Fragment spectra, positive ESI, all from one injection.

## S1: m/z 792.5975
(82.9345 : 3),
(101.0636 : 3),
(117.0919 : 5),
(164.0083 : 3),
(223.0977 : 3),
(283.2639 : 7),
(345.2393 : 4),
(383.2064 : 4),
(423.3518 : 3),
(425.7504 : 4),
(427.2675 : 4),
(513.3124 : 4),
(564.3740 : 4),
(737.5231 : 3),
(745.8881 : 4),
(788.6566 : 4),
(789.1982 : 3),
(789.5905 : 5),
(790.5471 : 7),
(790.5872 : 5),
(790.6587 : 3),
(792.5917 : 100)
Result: Best ion formula, uncertain: C44H83NNaO9+. This ion alone may not settle the call. tR 713 s.

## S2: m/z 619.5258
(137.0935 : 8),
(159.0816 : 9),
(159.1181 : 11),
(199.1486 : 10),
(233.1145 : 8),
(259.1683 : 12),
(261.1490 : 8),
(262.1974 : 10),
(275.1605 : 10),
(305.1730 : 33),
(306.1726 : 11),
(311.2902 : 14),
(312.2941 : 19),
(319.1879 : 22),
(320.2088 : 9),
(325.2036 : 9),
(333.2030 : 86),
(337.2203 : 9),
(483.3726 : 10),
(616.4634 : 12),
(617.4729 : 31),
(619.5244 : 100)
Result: Best ion formula, uncertain: C37H72NaO5+. This ion alone may not settle the call. tR 722 s.

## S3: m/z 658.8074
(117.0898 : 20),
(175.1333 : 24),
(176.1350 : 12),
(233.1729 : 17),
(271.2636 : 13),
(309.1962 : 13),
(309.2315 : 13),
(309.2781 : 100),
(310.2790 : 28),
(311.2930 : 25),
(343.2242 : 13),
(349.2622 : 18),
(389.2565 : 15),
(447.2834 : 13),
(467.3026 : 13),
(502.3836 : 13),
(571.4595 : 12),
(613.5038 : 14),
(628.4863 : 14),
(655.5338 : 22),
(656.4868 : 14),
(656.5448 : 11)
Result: No annotation. tR 739 s.

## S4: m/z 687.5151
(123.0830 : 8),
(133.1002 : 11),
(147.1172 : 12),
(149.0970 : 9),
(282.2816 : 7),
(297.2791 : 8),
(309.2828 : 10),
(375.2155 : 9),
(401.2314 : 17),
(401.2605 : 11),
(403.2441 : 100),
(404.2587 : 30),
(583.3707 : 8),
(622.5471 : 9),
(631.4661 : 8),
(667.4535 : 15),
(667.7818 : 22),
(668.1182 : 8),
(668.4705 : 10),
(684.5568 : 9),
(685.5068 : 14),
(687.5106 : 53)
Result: Low-mass fragments fit 147.1172 C11H15+, 133.1002 C10H13+. tR 741 s.

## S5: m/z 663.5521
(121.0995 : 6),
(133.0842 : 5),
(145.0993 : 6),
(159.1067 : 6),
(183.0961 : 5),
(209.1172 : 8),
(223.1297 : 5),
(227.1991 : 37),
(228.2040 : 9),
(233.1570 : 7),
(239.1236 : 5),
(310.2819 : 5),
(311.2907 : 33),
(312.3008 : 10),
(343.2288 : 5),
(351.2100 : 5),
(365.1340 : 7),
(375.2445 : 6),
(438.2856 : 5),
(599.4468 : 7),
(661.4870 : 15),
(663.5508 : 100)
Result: Best ion formula, uncertain: C41H75O6+. tR 699 s.

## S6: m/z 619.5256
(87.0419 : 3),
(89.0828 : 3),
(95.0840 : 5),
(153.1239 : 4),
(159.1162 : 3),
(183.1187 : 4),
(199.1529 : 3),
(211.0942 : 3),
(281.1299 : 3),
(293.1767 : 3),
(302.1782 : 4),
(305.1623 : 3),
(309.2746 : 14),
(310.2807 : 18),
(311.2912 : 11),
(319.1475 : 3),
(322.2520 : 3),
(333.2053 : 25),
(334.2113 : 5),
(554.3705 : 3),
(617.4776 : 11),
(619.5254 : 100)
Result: Best ion formula, uncertain: C39H71O5+. A better scan would help confirm this. tR 738 s.

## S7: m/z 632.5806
(125.0939 : 3),
(147.1146 : 4),
(165.0941 : 4),
(283.2616 : 100) C18H35O2+,
(284.2671 : 25),
(307.2626 : 3),
(311.2892 : 5),
(319.1862 : 36),
(320.1859 : 4),
(337.1008 : 3),
(345.2061 : 3),
(379.2587 : 3),
(629.5096 : 4),
(630.4964 : 3)
Result: Tentatively CCCCCCCCCCCCCCCC(=O)OCCOCCOCCOCCOCCCCCCCCCCCCC or a related isomer (C37H74O6, [M+NH4]+). Class: Fatty Acyls. tR 730 s.
Candidates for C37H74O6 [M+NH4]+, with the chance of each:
- CCCCCCCCCCCCCCCC(=O)OCCOCCOCCOCCOCCCCCCCCCCCCC (0.39)
- none of these (0.61)

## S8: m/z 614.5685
(95.0486 : 5) C6H7O+,
(133.0996 : 5),
(167.1100 : 4),
(179.1055 : 6) C11H15O2+,
(203.1775 : 6),
(211.1351 : 6),
(223.1483 : 6),
(227.1259 : 5) C12H19O4+,
(265.2772 : 5),
(271.2346 : 5),
(303.1923 : 14),
(309.2765 : 100) C20H37O2+,
(310.2818 : 23),
(311.2919 : 15),
(320.1906 : 5),
(331.2182 : 10),
(333.2135 : 12),
(356.0757 : 5),
(357.0756 : 5),
(573.4496 : 4),
(611.4595 : 10),
(612.3280 : 5)
Result: Best ion formula, uncertain: C37H76NO5+. tR 734 s.

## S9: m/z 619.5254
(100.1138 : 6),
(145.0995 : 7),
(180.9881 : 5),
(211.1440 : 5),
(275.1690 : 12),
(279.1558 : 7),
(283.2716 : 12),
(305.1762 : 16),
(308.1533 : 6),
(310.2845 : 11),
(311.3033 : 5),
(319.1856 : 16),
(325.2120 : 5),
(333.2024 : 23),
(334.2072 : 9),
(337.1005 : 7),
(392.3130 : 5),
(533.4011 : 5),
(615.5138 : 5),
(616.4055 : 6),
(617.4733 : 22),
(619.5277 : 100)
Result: Best ion formula, uncertain: C39H71O5+. A better scan would help confirm this. tR 730 s.

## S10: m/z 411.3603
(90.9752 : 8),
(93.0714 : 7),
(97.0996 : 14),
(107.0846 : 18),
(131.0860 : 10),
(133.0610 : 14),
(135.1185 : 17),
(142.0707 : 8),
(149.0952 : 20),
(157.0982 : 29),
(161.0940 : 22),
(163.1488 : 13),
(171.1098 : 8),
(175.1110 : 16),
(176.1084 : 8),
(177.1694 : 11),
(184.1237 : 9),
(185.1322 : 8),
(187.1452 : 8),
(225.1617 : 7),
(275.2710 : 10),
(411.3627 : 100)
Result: Best ion formula, uncertain: C29H47O+. tR 703 s.

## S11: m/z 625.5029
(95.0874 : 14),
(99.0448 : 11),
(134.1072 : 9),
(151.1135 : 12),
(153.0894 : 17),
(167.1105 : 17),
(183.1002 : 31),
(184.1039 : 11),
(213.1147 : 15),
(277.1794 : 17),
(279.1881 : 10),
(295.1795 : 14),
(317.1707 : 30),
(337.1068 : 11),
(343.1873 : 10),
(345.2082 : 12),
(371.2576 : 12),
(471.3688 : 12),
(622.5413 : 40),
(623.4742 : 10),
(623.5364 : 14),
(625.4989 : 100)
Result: Best ion formula, uncertain: C35H70NaO7+. This ion alone may not settle the call. tR 706 s.

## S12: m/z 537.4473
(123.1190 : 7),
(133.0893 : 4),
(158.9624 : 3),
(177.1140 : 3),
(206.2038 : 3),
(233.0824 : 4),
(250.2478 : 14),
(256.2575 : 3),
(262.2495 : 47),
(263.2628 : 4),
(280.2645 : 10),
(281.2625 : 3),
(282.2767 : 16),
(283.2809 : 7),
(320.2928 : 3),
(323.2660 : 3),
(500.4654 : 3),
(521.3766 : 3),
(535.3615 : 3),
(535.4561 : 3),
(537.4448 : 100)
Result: Best ion formula, uncertain: C31H62NaO5+. This ion alone may not settle the call. tR 700 s.

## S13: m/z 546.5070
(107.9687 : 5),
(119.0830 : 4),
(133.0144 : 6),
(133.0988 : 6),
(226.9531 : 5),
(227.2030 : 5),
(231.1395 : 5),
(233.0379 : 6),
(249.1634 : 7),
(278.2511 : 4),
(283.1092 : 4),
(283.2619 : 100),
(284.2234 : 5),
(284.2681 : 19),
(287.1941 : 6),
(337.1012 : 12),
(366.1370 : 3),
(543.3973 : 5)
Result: Candidate ion formulas, none certain: C32H68NO5+ 0.10. tR 748 s.

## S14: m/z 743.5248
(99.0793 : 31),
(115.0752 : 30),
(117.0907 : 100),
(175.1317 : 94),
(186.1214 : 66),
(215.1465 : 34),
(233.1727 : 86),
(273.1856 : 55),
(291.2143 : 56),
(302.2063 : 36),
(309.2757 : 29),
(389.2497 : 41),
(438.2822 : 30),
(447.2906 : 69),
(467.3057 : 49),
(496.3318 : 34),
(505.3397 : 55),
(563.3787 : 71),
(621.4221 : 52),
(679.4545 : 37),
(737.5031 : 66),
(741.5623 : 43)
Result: Low-mass fragments fit 117.0907 C6H13O2+, 115.0752 C6H11O2+. tR 711 s.

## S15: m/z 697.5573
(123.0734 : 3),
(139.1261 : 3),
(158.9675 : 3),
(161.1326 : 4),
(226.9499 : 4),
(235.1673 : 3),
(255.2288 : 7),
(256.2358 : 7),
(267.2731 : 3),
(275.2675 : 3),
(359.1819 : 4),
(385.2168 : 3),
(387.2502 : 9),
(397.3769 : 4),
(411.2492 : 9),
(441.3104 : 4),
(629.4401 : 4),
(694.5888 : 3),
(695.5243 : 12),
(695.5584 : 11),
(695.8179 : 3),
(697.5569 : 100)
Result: Low-mass fragments fit 161.1326 C12H17+. tR 745 s.

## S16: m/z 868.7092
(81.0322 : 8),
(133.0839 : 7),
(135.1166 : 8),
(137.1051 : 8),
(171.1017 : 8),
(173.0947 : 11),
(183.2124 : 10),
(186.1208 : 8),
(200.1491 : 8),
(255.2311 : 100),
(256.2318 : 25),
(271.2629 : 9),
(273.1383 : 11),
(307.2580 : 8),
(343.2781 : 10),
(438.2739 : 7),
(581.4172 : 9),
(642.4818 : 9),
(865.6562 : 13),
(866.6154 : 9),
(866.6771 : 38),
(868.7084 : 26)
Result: Low-mass fragments fit 171.1017 C9H15O3+, 135.1166 C10H15+. tR 720 s.

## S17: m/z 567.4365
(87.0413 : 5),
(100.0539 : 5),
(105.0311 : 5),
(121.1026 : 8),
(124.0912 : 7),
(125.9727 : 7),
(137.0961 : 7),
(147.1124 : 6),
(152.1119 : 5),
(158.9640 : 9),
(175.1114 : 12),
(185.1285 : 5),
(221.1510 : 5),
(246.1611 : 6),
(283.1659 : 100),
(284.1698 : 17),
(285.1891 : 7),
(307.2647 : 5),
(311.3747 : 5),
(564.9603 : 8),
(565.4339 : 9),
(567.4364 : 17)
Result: Low-mass fragments fit 147.1124 C6H15N2O2+, 137.0961 C9H13O+. tR 704 s.

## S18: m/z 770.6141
(147.1153 : 6),
(151.1520 : 5),
(233.1647 : 5),
(245.2260 : 5) C18H29+,
(250.2508 : 14),
(262.2528 : 100) C18H32N+,
(263.2556 : 17),
(264.2581 : 6),
(442.3072 : 6),
(485.2901 : 12),
(560.5334 : 8),
(572.5407 : 23) C38H70NO2+,
(573.5499 : 7),
(574.5444 : 4),
(590.5496 : 14) C38H72NO3+,
(591.5567 : 9),
(745.5372 : 4),
(752.6013 : 17) C44H82NO8+ loss of H2O,
(753.6048 : 4),
(767.5274 : 8),
(767.6215 : 7),
(768.5909 : 13)
Result: Likely formula C44H83NO9 ([M+H]+, ion C44H84NO9+). tR 714 s.

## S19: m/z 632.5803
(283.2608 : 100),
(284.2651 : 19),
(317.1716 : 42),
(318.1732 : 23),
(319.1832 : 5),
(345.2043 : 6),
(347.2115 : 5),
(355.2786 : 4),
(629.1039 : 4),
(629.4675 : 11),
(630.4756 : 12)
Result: Likely formula C37H74O6 ([M+NH4]+, ion C37H78NO6+). tR 694 s.

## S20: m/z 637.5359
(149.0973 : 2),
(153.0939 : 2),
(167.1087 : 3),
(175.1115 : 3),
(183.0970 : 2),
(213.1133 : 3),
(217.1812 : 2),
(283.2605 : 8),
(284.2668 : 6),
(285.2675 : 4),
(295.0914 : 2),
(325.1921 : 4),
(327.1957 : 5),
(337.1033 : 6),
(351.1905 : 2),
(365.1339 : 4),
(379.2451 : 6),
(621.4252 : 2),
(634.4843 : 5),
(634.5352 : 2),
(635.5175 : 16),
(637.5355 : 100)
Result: Best ion formula, uncertain: C39H73O6+. A better scan would help confirm this. tR 730 s.

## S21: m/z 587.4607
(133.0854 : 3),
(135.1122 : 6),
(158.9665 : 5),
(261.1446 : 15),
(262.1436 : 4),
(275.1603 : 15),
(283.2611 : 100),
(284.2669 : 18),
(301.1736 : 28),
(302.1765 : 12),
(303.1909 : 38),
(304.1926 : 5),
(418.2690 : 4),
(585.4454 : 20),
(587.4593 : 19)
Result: Low-mass fragments fit 135.1122 C5H15N2O2+. Candidate ion formulas, none certain: C32H63N2O7+ 0.30. tR 698 s.

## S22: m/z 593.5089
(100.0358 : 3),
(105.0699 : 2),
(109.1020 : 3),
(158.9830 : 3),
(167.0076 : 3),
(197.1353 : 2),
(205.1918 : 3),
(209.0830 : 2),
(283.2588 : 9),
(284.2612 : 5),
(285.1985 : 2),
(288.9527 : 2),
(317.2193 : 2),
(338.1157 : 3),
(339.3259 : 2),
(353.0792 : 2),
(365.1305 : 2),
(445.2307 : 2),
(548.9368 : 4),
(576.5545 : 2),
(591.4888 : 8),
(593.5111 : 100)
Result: Best ion formula, uncertain: C35H70NaO5+. This ion alone may not settle the call. tR 749 s.

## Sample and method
Organism: Homo sapiens
Instrument: maXis
Study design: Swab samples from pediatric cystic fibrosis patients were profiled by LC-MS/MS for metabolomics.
Method: maXis LC-MS/MS
Clinical group: pediatric cystic fibrosis
Project: Pediatric CF samples
